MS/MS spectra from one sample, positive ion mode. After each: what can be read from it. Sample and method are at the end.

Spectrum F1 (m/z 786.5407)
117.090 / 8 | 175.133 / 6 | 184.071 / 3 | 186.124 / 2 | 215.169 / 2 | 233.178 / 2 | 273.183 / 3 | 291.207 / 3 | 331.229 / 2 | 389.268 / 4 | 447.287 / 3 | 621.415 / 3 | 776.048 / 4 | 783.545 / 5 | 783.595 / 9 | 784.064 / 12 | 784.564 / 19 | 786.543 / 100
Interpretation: Best ion formula, uncertain: C46H77NO7P+. This scan alone may not settle the call. Elutes at 8.5 min.

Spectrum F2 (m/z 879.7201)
365.136 / 4 | 451.356 / 100 "C31H47O2+" | 452.359 / 31 | 469.367 / 25 "C31H49O3+" | 470.374 / 7 | 533.380 / 26 | 534.386 / 17 | 535.395 / 7 | 875.603 / 7 | 876.632 / 4 | 877.448 / 5 | 877.563 / 6 | 877.619 / 5 | 879.727 / 12 "C58H96NaO4+ precursor"
Interpretation: Best ion formula, uncertain: C58H96NaO4+. (p = 0.51). Elutes at 8.5 min.

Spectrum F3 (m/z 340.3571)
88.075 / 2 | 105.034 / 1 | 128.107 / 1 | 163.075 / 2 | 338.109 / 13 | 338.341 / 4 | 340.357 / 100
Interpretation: Best ion formula, uncertain: C22H46NO+. Elutes at 8.6 min.

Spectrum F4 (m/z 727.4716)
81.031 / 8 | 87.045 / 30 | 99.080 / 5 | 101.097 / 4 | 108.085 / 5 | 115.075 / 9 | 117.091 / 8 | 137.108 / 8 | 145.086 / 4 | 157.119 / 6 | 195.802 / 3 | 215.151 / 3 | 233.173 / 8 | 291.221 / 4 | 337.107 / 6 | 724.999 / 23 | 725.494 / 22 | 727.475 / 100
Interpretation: Low-mass fragments fit 145.086 C7H13O3+, 117.091 C6H13O2+, 115.075 C6H11O2+, 99.080 C6H11O+. Elutes at 8.6 min.

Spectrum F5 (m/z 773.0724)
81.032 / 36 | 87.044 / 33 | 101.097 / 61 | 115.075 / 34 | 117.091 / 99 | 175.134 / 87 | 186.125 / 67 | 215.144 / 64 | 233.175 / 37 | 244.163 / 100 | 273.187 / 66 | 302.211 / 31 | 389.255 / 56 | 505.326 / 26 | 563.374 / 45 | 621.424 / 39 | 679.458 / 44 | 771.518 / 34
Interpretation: Low-mass fragments fit 117.091 C6H13O2+, 115.075 C6H11O2+, 87.044 C4H7O2+. Elutes at 8.6 min.

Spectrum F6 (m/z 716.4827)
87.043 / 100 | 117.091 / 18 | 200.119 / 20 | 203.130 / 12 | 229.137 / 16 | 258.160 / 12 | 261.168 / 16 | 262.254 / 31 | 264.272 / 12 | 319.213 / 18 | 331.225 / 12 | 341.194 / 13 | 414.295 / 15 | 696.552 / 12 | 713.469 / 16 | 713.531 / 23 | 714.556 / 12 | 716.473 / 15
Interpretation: Low-mass fragments fit 117.091 C6H13O2+, 87.043 C4H7O2+. Elutes at 8.6 min.

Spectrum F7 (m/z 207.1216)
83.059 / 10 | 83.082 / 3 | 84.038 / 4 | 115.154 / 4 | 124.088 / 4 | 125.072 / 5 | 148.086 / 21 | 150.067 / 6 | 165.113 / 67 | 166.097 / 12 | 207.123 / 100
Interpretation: Low-mass fragments fit 165.113 C8H13N4+, 148.086 C8H10N3+. Elutes at 8.6 min.

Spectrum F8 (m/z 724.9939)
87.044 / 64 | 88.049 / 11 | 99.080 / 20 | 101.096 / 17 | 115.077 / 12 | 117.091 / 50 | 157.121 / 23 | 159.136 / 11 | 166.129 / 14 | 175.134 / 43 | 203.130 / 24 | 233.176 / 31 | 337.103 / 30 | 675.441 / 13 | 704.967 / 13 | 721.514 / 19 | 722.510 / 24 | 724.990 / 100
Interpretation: Low-mass fragments fit 157.121 C9H17O2+, 117.091 C6H13O2+, 101.096 C6H13O+, 99.080 C6H11O+. Elutes at 8.6 min.

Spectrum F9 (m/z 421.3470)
93.076 / 6 | 133.095 / 5 | 135.115 / 7 | 148.118 / 5 | 149.024 / 10 | 152.996 / 10 | 163.103 / 6 | 173.130 / 9 | 175.146 / 11 | 183.214 / 5 | 187.147 / 6 "C14H19+" | 199.007 / 6 | 200.136 / 8 | 202.137 / 6 | 217.158 / 100 "C15H21O+" | 243.171 / 7 | 419.324 / 5 | 421.346 / 44 "C30H45O+ precursor"
Interpretation: Best ion formula, uncertain: C30H45O+. This scan alone may not settle the call. (p = 0.84). Elutes at 8.6 min.

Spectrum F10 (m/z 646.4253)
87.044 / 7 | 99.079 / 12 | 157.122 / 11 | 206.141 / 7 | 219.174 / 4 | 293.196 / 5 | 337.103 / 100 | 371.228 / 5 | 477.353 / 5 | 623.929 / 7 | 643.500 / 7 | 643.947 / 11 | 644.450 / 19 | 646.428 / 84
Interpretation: Low-mass fragments fit 157.122 C9H17O2+, 87.044 C4H7O2+. Elutes at 8.6 min.

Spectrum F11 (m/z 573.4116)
102.060 / 5 | 109.097 / 5 | 161.132 / 6 "C12H17+" | 185.124 / 6 | 188.161 / 7 | 218.165 / 6 | 261.113 / 8 | 317.171 / 100 "C17H26NaO4+" | 318.174 / 20 | 319.189 / 6 "C19H27O4+" | 337.056 / 6 | 337.103 / 10 | 365.135 / 8 | 366.140 / 7 | 424.266 / 6 | 571.401 / 15 | 571.468 / 7 | 573.413 / 98 "C33H58NaO6+ precursor"
Interpretation: Best ion formula, uncertain: C33H58NaO6+. (p = 0.59). Elutes at 8.7 min.

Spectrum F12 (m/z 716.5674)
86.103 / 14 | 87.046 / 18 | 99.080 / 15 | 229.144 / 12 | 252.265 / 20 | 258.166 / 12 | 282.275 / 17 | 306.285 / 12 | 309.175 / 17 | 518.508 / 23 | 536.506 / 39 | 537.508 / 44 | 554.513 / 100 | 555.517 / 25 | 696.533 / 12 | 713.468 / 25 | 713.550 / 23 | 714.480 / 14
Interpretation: Likely the lipid HexCer 34:1;O3 (C40H77NO9, [M+H]+). Elutes at 8.7 min.

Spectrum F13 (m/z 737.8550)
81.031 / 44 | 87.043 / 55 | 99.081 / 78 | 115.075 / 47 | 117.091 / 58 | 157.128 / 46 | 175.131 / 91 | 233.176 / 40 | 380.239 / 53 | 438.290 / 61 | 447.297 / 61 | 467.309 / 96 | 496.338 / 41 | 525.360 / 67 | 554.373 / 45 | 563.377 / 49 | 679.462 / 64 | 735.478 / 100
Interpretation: Low-mass fragments fit 117.091 C6H13O2+, 115.075 C6H11O2+, 99.081 C6H11O+, 87.043 C4H7O2+. Elutes at 8.7 min.

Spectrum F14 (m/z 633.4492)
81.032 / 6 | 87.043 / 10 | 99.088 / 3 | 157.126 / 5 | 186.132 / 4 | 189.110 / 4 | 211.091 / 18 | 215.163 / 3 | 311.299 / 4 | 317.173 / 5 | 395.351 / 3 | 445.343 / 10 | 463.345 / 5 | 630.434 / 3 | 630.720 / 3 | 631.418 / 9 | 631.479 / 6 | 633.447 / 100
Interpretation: Best ion formula, uncertain: C39H62NaO5+. This ion alone may not settle the call. Elutes at 8.7 min.

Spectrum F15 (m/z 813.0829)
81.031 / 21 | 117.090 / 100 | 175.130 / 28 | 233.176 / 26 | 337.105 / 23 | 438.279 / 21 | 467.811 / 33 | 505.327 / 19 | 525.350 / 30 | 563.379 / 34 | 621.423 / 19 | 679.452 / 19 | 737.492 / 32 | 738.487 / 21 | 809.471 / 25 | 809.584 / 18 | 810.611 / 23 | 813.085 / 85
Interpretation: Low-mass fragments fit 117.090 C6H13O2+. Elutes at 8.7 min.

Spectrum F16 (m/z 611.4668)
405.353 / 4 | 423.361 / 100 "C30H47O+ (loss of C9H16O4)" | 424.364 / 30 | 425.376 / 6 "C30H49O+ (loss of C9H14O4)" | 609.492 / 4
Interpretation: Likely formula C39H62O5 ([M+H]+, ion C39H63O5+). Class: Prenol lipids. This scan alone may not settle the call. (p = 0.81). Elutes at 8.7 min.

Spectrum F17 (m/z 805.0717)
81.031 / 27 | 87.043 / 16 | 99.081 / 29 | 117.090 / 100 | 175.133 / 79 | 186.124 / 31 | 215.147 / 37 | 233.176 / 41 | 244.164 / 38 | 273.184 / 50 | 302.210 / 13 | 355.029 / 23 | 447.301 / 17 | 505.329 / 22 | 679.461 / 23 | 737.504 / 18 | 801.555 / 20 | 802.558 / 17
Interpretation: Low-mass fragments fit 117.090 C6H13O2+, 87.043 C4H7O2+. Elutes at 8.7 min.

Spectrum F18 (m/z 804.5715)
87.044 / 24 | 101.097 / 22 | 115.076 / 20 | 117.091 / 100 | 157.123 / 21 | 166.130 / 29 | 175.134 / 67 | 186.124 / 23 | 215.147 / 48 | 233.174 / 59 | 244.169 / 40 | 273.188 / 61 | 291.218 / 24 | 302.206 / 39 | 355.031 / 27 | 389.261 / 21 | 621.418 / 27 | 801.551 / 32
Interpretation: Low-mass fragments fit 117.091 C6H13O2+, 87.044 C4H7O2+. Elutes at 8.7 min.

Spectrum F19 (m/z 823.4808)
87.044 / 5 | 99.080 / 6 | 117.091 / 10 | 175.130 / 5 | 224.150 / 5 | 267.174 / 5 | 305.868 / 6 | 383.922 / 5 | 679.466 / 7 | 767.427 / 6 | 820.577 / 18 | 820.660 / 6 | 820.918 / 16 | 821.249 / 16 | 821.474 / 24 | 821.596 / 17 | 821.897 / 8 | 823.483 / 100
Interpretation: Best ion formula, uncertain: C42H72NaO14+. Elutes at 8.7 min.

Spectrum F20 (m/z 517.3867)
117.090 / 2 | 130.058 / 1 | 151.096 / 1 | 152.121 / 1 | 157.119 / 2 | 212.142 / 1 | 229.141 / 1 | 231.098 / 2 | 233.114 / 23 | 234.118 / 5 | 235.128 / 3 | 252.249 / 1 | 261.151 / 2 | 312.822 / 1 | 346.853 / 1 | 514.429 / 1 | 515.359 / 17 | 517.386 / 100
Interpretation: Best ion formula, uncertain: C30H54NaO5+. This scan alone may not settle the call. Elutes at 8.8 min.

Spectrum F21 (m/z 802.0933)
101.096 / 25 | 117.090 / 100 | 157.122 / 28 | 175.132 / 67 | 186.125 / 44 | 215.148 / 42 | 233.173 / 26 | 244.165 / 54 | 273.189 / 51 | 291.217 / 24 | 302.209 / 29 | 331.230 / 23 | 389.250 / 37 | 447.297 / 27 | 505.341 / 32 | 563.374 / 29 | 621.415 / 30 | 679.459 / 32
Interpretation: Low-mass fragments fit 157.122 C9H17O2+, 117.090 C6H13O2+, 101.096 C6H13O+. Elutes at 8.8 min.

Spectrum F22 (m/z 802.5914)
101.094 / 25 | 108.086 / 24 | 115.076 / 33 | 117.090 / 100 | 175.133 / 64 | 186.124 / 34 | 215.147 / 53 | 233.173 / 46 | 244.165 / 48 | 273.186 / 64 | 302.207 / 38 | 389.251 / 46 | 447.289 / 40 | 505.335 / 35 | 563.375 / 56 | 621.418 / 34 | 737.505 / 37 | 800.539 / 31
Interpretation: Low-mass fragments fit 117.090 C6H13O2+. Elutes at 8.8 min.

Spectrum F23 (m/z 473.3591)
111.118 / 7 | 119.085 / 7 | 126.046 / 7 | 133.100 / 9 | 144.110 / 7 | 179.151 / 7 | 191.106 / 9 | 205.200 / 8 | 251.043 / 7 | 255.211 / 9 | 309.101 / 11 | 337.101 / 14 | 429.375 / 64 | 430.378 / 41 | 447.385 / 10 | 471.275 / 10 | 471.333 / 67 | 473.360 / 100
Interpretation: Low-mass fragments fit 119.085 C9H11+. Elutes at 8.8 min.

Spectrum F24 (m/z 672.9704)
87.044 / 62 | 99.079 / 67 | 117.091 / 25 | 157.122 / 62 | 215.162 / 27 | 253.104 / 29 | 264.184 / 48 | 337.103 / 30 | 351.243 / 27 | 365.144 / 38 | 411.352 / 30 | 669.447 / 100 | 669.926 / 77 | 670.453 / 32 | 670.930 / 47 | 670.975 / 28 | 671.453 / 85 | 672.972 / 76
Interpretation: Low-mass fragments fit 157.122 C9H17O2+, 117.091 C6H13O2+, 87.044 C4H7O2+. Elutes at 8.8 min.

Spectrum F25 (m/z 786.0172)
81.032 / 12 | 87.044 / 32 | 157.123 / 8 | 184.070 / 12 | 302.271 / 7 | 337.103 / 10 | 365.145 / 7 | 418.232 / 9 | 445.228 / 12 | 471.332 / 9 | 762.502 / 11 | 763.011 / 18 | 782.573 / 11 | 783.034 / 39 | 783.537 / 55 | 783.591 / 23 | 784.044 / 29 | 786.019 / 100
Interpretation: Low-mass fragments fit 87.044 C4H7O2+. Elutes at 8.8 min.

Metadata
Source: Homo sapiens
Instrument: maXis
Material: feces
Project: Danone fermentation study
Tags: fecal, fermentation, fermented foods
Accession: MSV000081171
